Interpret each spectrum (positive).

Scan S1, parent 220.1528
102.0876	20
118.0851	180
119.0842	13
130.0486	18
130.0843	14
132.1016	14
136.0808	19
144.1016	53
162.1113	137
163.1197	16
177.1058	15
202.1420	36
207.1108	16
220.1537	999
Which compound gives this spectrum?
Ion C10H22NO4+, likely [M+H]+ of C10H21NO4; structure open. Confidence 0.77. RT 32 s.
Annotated peaks: 118.0851 = C5H12NO2+ | 119.0842 = C9H11+ | 132.1016 = C6H14NO2+ (loss of C4H8O2) | 144.1016 = C7H14NO2+ (loss of C3H8O2) | 162.1113 = C7H16NO3+ (loss of C3H6O) | 202.1420 = C10H20NO3+ (loss of H2O) | 220.1537 = C10H22NO4+ (precursor)

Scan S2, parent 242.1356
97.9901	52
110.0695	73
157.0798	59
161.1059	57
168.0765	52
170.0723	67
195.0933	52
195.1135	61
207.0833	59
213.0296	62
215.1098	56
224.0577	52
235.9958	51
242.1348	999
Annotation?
Composition C10H21NNaO4+; not identified further. Another ion of the same compound would help confirm this. RT 33 s.

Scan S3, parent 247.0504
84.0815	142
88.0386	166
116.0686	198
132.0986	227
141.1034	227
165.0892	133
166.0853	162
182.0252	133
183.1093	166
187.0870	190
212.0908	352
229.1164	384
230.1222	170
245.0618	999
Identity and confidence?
Small ions: 88.0386 C3H6NO2+. RT 55 s.

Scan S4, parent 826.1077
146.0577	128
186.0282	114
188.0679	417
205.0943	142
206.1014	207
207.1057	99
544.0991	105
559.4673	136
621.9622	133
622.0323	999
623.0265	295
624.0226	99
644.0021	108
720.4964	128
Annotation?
Neutral losses: C8H13NO5 to 623.0265. RT 88 s.

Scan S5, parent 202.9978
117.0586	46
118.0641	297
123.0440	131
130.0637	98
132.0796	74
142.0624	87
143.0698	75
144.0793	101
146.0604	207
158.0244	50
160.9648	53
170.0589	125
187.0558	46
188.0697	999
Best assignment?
Not annotated. RT 89 s.

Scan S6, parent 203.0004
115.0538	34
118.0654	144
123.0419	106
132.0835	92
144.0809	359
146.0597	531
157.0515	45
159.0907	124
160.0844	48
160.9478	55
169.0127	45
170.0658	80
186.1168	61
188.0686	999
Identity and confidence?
Neutral losses: SO3 to 123.0419. RT 91 s.

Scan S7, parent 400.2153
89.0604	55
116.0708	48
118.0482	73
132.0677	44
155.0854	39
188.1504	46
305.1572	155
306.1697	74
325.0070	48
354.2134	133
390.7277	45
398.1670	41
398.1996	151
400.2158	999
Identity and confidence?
Small ions: 155.0854 C12H11+, 118.0482 C4H8NO3+, 116.0708 C5H10NO2+. RT 111 s.

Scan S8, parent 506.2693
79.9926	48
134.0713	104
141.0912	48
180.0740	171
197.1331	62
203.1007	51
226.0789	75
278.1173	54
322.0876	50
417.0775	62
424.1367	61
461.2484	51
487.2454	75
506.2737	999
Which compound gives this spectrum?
No confident match or formula. RT 119 s.

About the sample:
Sample origin: Homo sapiens
Mass spectrometer: maXis
Study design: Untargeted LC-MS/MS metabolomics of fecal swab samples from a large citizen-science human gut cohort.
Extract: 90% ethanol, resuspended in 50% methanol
Material: feces
Project: AmericanGut3K dataset
Tags: Fecal
